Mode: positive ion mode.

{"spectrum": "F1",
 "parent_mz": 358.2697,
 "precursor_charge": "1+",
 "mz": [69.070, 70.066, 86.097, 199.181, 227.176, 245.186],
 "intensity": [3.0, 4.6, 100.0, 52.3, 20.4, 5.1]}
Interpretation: Ion C18H36N3O4+, likely [M+H]+ of C18H35N3O4; structure open. Observed at 4.5 min.
Annotated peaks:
  70.066 C4H8N+
  86.097 C5H12N+
  199.181 C11H23N2O+
  227.176 C12H23N2O2+
  245.186 C12H25N2O3+
Chance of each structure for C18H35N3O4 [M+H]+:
  Leu-leu-leu, CC(C)CC(N)C(=O)NC(CC(C)C)C(=O)NC(CC(C)C)C(=O)O, p=0.15
  Ile-Ile-Ile, CCC(C)C(N)C(=O)NC(C(=O)NC(C(=O)O)C(C)CC)C(C)CC, p=0.04
  none of these, p=0.81

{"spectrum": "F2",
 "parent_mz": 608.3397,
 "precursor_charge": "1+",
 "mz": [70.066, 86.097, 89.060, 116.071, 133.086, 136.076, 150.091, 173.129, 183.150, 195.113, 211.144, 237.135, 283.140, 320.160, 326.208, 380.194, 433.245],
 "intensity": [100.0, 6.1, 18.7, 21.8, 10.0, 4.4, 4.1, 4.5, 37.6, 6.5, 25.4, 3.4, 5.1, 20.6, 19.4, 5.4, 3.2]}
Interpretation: Ion C28H46N7O8+, likely [M+H]+ of C28H45N7O8; structure open. A better scan would help confirm this. Observed at 5.3 min.
Annotated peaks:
  70.066 C4H8N+
  86.097 C5H12N+
  116.071 C5H10NO2+
  136.076 C8H10NO+
  150.091 C9H12NO+
  173.129 C8H17N2O2+
  183.150 C10H19N2O+
  195.113 C10H15N2O2+
  211.144 C11H19N2O2+
  283.140 C12H19N4O4+
  320.160 C16H22N3O4+
  380.194 C17H26N5O5+

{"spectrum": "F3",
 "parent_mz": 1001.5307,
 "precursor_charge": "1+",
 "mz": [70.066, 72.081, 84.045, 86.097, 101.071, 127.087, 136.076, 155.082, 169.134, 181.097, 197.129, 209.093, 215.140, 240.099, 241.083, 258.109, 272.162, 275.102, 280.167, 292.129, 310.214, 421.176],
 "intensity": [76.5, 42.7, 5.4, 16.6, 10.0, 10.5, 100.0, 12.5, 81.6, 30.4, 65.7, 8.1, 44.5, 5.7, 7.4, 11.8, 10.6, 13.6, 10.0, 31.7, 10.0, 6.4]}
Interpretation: Likely CC(C)CC(NC(=O)C(NC(=O)C1CCCN1C(=O)C(CCC(=O)O)NC(=O)C(CCC(N)=O)NC(=O)C(N)Cc1ccc(O)cc1)C(C)C)C(=O)NCC(=O)N1CCCC1C(=O)NC(C(=O)O)C(C)C or a close isomer (C47H72N10O14, [M+H]+). Class: Carboxylic acids and derivatives. Observed at 5.2 min.
Annotated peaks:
  70.066 C4H8N+
  72.081 C4H10N+
  84.045 C4H6NO+
  86.097 C5H12N+
  101.071 C4H9N2O+
  127.087 C6H11N2O+
  136.076 C8H10NO+
  155.082 C7H11N2O2+
  169.134 C9H17N2O+
  181.097 C9H13N2O2+
  197.129 C10H17N2O2+
  209.093 C10H13N2O3+
  215.140 C10H19N2O3+
  272.162 C13H18N7+
  275.102 C14H15N2O4+
  280.167 C16H24O4+•
  292.129 C14H18N3O4+
Chance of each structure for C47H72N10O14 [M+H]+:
  CC(C)CC(NC(=O)C(NC(=O)C1CCCN1C(=O)C(CCC(=O)O)NC(=O)C(CCC(N)=O)NC(=O)C(N)Cc1ccc(O)cc1)C(C)C)C(=O)NCC(=O)N1CCCC1C(=O)NC(C(=O)O)C(C)C, p=0.74
  none of these, p=0.26

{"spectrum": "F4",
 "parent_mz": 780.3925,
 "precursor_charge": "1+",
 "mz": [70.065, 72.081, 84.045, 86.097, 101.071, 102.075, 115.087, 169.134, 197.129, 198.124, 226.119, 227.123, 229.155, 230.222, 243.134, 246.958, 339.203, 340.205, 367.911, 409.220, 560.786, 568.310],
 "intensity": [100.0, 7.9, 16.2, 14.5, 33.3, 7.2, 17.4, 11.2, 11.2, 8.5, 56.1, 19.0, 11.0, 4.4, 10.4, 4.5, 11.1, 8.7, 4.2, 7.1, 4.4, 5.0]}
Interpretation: Ion formula probably C37H55N7NaO10+. A better scan would help confirm this. Observed at 5.3 min.
Annotated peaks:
  70.065 C4H8N+
  72.081 C4H10N+
  84.045 C4H6NO+
  86.097 C5H12N+
  101.071 C4H9N2O+
  115.087 C5H11N2O+
  169.134 C9H17N2O+
  197.129 C10H17N2O2+
  198.124 C9H16N3O2+
  226.119 C10H16N3O3+
  229.155 C11H21N2O3+
  340.205 C25H26N+

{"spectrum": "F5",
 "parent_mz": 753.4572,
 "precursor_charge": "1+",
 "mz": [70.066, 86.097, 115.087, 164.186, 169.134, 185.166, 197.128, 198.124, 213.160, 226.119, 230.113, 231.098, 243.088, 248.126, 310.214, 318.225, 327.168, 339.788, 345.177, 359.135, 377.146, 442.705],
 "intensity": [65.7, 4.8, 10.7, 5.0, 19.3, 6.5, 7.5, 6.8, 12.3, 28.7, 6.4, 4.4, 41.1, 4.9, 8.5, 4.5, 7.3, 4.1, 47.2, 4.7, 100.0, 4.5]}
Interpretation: Small ions: 115.087 C5H11N2O+, 70.066 C4H8N+. Observed at 4.4 min.

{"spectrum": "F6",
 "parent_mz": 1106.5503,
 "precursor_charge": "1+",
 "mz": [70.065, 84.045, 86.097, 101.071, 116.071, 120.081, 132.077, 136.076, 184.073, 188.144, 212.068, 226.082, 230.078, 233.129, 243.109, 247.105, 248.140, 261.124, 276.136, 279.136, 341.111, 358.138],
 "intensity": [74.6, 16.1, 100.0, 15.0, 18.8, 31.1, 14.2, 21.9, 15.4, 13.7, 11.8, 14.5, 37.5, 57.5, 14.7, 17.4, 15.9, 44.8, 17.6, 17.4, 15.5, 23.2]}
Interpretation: Ion C53H76N11O15+, likely [M+H]+ of C53H75N11O15; structure open. Observed at 6.0 min.
Annotated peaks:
  70.065 C4H8N+
  84.045 C4H6NO+
  86.097 C5H12N+
  101.071 C4H9N2O+
  116.071 C5H10NO2+
  120.081 C8H10N+
  132.077 C4H10N3O2+
  136.076 C8H10NO+
  184.073 C7H10N3O3+
  188.144 C13H18N+
  212.068 C9H6N7+
  226.082 C9H12N3O4+
  233.129 C13H17N2O2+
  243.109 C9H15N4O4+
  248.140 C13H18N3O2+
  261.124 C14H17N2O3+
  276.136 C16H20O4+•
  279.136 C15H15N6+
  341.111 C14H13N8O3+
  358.138 C14H16N9O3+

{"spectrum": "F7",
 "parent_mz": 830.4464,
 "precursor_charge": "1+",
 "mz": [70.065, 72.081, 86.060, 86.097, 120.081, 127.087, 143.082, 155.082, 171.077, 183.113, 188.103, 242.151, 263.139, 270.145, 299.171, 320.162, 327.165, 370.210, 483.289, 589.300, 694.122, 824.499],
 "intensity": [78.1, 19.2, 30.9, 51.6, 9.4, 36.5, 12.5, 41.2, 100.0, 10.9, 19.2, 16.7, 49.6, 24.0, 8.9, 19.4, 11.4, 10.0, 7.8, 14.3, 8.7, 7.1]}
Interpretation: Ion C39H60N9O11+, likely [M+H]+ of C39H59N9O11; structure open. Observed at 5.6 min.
Annotated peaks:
  70.065 C4H8N+
  72.081 C4H10N+
  86.060 C4H8NO+
  86.097 C5H12N+
  120.081 C8H10N+
  127.087 C6H11N2O+
  143.082 C6H11N2O2+
  155.082 C7H11N2O2+
  171.077 C7H11N2O3+
  183.113 C9H15N2O2+
  188.103 C7H14N3O3+
  242.151 C11H20N3O3+
  263.139 C14H19N2O3+
  270.145 C12H20N3O4+
  327.165 C13H27O9+

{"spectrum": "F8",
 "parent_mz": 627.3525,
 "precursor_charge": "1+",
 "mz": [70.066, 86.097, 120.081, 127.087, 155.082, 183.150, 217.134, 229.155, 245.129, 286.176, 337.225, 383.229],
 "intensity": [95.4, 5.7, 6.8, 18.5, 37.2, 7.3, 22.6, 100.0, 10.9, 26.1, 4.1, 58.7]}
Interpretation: Likely Isoleucine, L-prolyl-phenylalanyl-prolylglycyl-prolyl-, CCC(C)C(NC(=O)C1CCCN1C(=O)CNC(=O)C1CCCN1C(=O)C(Cc1ccccc1)NC(=O)C1CCCN1)C(=O)O or a close isomer (C32H46N6O7, [M+H]+). Observed at 5.2 min.
Annotated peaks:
  70.066 C4H8N+
  86.097 C5H12N+
  120.081 C8H10N+
  127.087 C6H11N2O+
  155.082 C7H11N2O2+
  183.150 C10H19N2O+
  217.134 C13H17N2O+
  229.155 C11H21N2O3+
  245.129 C14H17N2O2+
  286.176 C13H24N3O4+
  337.225 C17H29N4O3+
  383.229 C18H31N4O5+
Chance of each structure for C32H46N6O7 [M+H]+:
  Isoleucine, L-prolyl-phenylalanyl-prolylglycyl-prolyl-, CCC(C)C(NC(=O)C1CCCN1C(=O)CNC(=O)C1CCCN1C(=O)C(Cc1ccccc1)NC(=O)C1CCCN1)C(=O)O, p=0.74
  none of these, p=0.26

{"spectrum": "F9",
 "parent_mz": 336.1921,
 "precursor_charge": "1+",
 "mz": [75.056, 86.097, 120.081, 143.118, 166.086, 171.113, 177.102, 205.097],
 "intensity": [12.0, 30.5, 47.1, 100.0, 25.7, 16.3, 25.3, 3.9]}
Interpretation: Tentatively Gly-Leu-Phe, CC(C)CC(NC(=O)CN)C(=O)NC(Cc1ccccc1)C(=O)O or a related isomer (C17H25N3O4, [M+H]+). Observed at 4.4 min.
Annotated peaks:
  75.056 C2H7N2O+
  86.097 C5H12N+
  120.081 C8H10N+
  143.118 C7H15N2O+
  166.086 C9H12NO2+
  171.113 C8H15N2O2+
  177.102 C10H13N2O+
Chance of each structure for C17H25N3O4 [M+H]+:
  Gly-Leu-Phe, CC(C)CC(NC(=O)CN)C(=O)NC(Cc1ccccc1)C(=O)O, p=0.29
  Gly-Phe-Leu, CC(C)CC(NC(=O)C(Cc1ccccc1)NC(=O)CN)C(=O)O, p=0.05
  Gly-Phe-Ile, CCC(C)C(NC(=O)C(Cc1ccccc1)NC(=O)CN)C(=O)O, p=0.05
  Gly-Ile-Phe, CCC(C)C(NC(=O)CN)C(=O)NC(Cc1ccccc1)C(=O)O, p=0.05
  none of these, p=0.56

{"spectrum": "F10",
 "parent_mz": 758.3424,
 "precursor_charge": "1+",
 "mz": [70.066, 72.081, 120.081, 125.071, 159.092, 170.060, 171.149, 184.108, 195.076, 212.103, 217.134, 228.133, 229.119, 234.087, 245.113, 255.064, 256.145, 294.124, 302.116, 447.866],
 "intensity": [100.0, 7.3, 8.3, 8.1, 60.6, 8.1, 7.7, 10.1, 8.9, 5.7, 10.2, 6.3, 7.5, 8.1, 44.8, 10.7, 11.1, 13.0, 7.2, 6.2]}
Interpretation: Small ions: 159.092 C10H11N2+, 125.071 C6H9N2O+, 120.081 C8H10N+, 72.081 C4H10N+, 70.066 C4H8N+. Observed at 4.9 min.

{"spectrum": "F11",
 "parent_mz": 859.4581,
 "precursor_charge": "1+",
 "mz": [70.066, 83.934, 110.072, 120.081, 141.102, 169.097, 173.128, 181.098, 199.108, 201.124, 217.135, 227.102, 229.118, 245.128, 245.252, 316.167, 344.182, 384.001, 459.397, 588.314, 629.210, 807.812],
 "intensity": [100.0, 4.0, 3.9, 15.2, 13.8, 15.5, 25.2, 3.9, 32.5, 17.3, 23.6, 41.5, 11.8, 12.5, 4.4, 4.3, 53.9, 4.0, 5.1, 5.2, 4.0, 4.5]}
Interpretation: Ion C41H63N8O12+, likely [M+H]+ of C41H62N8O12; structure open. Observed at 5.5 min.
Annotated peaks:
  70.066 C4H8N+
  120.081 C8H10N+
  141.102 C7H13N2O+
  169.097 C8H13N2O2+
  173.128 C8H17N2O2+
  199.108 C9H15N2O3+
  201.124 C9H17N2O3+
  227.102 C10H15N2O4+
  229.118 C10H17N2O4+
  245.128 C14H17N2O2+
  316.167 C17H22N3O3+

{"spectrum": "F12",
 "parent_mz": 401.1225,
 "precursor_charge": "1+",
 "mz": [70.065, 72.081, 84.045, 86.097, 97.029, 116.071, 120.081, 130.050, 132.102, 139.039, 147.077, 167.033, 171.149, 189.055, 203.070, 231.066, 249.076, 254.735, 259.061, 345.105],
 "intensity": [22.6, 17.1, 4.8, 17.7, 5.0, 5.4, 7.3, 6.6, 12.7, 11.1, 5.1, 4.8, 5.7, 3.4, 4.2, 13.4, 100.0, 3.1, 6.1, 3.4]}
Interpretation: Small ions: 171.149 C9H19N2O+, 147.077 C5H11N2O3+, 139.039 C7H7O3+, 132.102 C6H14NO2+, 130.050 C5H8NO3+, 120.081 C8H10N+, 116.071 C5H10NO2+, 86.097 C5H12N+, 72.081 C4H10N+, 70.065 C4H8N+. Ranked ion formulas (unconfirmed): C16H22ClN4O6+, score 0.09. Observed at 5.7 min.

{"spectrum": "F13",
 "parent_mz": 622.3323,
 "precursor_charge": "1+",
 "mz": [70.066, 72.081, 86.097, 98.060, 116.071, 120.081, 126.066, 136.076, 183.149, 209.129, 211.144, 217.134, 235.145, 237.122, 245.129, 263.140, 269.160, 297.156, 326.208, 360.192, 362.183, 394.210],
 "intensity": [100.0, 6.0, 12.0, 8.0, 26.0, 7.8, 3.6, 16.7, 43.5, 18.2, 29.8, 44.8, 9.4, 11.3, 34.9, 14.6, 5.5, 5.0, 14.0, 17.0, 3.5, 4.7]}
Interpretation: Small ions: 136.076 C8H10NO+, 120.081 C8H10N+, 116.071 C5H10NO2+, 98.060 C5H8NO+, 86.097 C5H12N+, 72.081 C4H10N+, 70.066 C4H8N+. Observed at 5.5 min.

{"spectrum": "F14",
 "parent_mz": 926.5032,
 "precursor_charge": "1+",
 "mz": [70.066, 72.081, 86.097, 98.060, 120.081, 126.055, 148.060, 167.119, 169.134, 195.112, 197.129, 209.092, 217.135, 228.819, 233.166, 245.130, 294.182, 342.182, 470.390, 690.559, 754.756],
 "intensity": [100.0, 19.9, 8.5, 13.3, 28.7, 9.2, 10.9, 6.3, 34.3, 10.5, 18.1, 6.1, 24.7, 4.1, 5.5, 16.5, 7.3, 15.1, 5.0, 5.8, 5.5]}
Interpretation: Tentatively CCC(C)C(NC(=O)C(Cc1ccccc1)NC(=O)C1CCCN1C(=O)C1CCCN1C(=O)C(N)C(C)C)C(=O)NC(CCC(N)=O)C(=O)N1CCCC1C(=O)NC(CCC(=O)O)C(=O)O or a related isomer (C45H67N9O12, [M+H]+). Observed at 5.4 min.
Annotated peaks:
  70.066 C4H8N+
  72.081 C4H10N+
  86.097 C5H12N+
  98.060 C5H8NO+
  120.081 C8H10N+
  126.055 C6H8NO2+
  148.060 C5H10NO4+
  167.119 C9H15N2O+
  169.134 C9H17N2O+
  195.112 C10H15N2O2+
  197.129 C10H17N2O2+
  209.092 C10H13N2O3+
  217.135 C13H17N2O+
  233.166 C14H21N2O+
  245.130 C14H17N2O2+
  294.182 C15H24N3O3+
  342.182 C19H24N3O3+
Chance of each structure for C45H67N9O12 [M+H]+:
  CCC(C)C(NC(=O)C(Cc1ccccc1)NC(=O)C1CCCN1C(=O)C1CCCN1C(=O)C(N)C(C)C)C(=O)NC(CCC(N)=O)C(=O)N1CCCC1C(=O)NC(CCC(=O)O)C(=O)O, p=0.15
  CC(C)CC(NC(=O)C(Cc1ccccc1)NC(=O)C1CCCN1C(=O)C1CCCN1C(=O)C(N)C(C)C)C(=O)NC(CCC(N)=O)C(=O)N1CCCC1C(=O)NC(CCC(=O)O)C(=O)O (in silico), p=0.04
  none of these, p=0.81

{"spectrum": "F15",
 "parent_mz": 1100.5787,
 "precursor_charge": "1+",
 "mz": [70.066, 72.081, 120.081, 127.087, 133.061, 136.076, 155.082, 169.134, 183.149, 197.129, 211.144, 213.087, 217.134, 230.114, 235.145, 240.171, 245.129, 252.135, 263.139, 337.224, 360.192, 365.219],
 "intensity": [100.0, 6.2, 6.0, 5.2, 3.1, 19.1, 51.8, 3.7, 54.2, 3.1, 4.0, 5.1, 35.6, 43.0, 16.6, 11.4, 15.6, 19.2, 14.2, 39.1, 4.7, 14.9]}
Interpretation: Tentatively CCC(C)C(NC(=O)C1CCCN1C(=O)CNC(=O)C1CCCN1C(=O)C(Cc1ccccc1)NC(=O)C1CCCN1C(=O)C(Cc1ccc(O)cc1)NC(=O)C(N)C(C)C)C(=O)N1CCCC1C(=O)NC(CC(N)=O)C(=O)O or a related isomer (C55H77N11O13, [M+H]+). Class: Carboxylic acids and derivatives. Observed at 6.0 min.
Annotated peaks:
  70.066 C4H8N+
  72.081 C4H10N+
  120.081 C8H10N+
  127.087 C6H11N2O+
  136.076 C8H10NO+
  155.082 C7H11N2O2+
  183.149 C10H19N2O+
  211.144 C11H19N2O2+
  213.087 C9H13N2O4+
  217.134 C13H17N2O+
  230.114 C9H16N3O4+
  235.145 C13H19N2O2+
  240.171 C12H22N3O2+
  245.129 C14H17N2O2+
  252.135 C12H18N3O3+
  263.139 C14H19N2O3+
  337.224 C17H29N4O3+
Chance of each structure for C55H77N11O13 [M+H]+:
  CCC(C)C(NC(=O)C1CCCN1C(=O)CNC(=O)C1CCCN1C(=O)C(Cc1ccccc1)NC(=O)C1CCCN1C(=O)C(Cc1ccc(O)cc1)NC(=O)C(N)C(C)C)C(=O)N1CCCC1C(=O)NC(CC(N)=O)C(=O)O, p=0.56
  none of these, p=0.44

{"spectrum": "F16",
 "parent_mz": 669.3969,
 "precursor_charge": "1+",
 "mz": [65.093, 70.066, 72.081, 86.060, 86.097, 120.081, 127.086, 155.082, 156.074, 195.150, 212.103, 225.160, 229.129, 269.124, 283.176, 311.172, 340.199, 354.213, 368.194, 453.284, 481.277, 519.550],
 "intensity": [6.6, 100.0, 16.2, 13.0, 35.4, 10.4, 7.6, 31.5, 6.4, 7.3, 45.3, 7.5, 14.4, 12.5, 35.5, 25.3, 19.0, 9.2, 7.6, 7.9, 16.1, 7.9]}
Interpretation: Small ions: 155.082 C7H11N2O2+, 127.086 C6H11N2O+, 120.081 C8H10N+, 86.097 C5H12N+, 86.060 C4H8NO+, 72.081 C4H10N+, 70.066 C4H8N+. Observed at 4.4 min.

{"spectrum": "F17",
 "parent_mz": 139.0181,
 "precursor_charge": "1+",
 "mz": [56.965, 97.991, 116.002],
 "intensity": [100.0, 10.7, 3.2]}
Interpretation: Likely calcium adduct ion: CaC4H7N2O+. A better scan would help confirm this. Observed at 5.5 min.

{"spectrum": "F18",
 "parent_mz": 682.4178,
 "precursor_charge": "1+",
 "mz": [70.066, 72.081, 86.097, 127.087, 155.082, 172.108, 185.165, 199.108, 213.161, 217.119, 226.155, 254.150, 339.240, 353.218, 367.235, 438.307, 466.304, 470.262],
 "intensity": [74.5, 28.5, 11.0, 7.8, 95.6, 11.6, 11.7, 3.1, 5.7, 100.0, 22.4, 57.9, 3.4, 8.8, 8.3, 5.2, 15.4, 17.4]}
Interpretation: Small ions: 172.108 C7H14N3O2+, 155.082 C7H11N2O2+, 127.087 C6H11N2O+, 86.097 C5H12N+, 72.081 C4H10N+, 70.066 C4H8N+. Ranked ion formulas (unconfirmed): C37H56N5O7+, score 0.11. Observed at 4.6 min.

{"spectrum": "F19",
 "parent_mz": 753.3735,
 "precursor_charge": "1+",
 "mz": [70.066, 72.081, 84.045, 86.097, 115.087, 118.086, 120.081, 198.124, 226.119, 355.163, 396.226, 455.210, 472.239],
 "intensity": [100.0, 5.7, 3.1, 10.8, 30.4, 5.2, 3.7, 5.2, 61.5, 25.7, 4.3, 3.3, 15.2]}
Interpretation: Ion formula probably C38H51N6O10+. The selected precursor is its M+2 isotope peak. Observed at 5.2 min.

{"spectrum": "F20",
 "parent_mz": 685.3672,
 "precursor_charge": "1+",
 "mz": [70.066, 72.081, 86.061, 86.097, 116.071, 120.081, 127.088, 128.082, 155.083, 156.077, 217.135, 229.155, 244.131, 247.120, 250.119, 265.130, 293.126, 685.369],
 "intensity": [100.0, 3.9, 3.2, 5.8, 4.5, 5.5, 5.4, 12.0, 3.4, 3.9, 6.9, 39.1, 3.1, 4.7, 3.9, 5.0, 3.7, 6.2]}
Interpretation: Ion formula probably C33H49N8O8+. Observed at 5.7 min.
Annotated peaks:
  70.066 C4H8N+
  86.097 C5H12N+
  116.071 C5H10NO2+
  120.081 C8H10N+
  127.088 C6H11N2O+
  128.082 C5H10N3O+
  229.155 C11H21N2O3+
  247.120 C12H15N4O2+
  265.130 C12H17N4O3+
  685.369 C33H49N8O8+ precursor

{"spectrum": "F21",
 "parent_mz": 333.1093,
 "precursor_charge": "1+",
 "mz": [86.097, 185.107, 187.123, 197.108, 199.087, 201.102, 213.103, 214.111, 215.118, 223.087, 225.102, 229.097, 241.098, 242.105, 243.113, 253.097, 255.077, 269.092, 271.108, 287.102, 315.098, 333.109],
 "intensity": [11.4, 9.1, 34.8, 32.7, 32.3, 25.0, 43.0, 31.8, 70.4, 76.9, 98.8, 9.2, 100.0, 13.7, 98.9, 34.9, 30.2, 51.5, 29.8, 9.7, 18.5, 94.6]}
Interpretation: Ion C16H17N2O6+, likely [M+H]+ of C16H16N2O6; structure open. Observed at 5.6 min.
Annotated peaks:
  185.107 C12H13N2+
  187.123 C12H15N2+
  197.108 C13H13N2+
  199.087 C12H11N2O+
  201.102 C12H13N2O+
  213.103 C13H13N2O+
  214.111 C13H14N2O+•
  215.118 C13H15N2O+
  223.087 C14H11N2O+
  225.102 C14H13N2O+
  229.097 C13H13N2O2+
  241.098 C14H13N2O2+
  242.105 C14H14N2O2+•
  243.113 C14H15N2O2+
  253.097 C15H13N2O2+
  255.077 C14H11N2O3+
  269.092 C15H13N2O3+
  271.108 C15H15N2O3+
  287.102 C15H15N2O4+
  315.098 C16H15N2O5+
  333.109 C16H17N2O6+ precursor

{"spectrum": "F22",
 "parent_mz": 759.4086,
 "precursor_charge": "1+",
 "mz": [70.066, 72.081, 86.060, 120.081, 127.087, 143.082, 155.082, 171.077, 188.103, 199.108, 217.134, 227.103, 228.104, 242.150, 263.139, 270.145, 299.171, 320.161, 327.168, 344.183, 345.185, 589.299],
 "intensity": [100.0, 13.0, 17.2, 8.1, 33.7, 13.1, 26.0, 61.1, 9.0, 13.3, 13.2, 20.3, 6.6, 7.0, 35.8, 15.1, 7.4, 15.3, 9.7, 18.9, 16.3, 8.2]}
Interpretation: Small ions: 171.077 C7H11N2O3+, 155.082 C7H11N2O2+, 143.082 C6H11N2O2+, 127.087 C6H11N2O+, 120.081 C8H10N+, 86.060 C4H8NO+, 72.081 C4H10N+, 70.066 C4H8N+. Observed at 5.5 min.

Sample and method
Organism: Flavonifractor plautii
Acquired on: Q Exactive
Sample: extract: methanol-water (1:1); setting: anaerobic culture; medium: diluted BHI (5x) with added chemical compounds; method: C18 reverse phase, positive mode, Q Exactive; time: 120 h
Title: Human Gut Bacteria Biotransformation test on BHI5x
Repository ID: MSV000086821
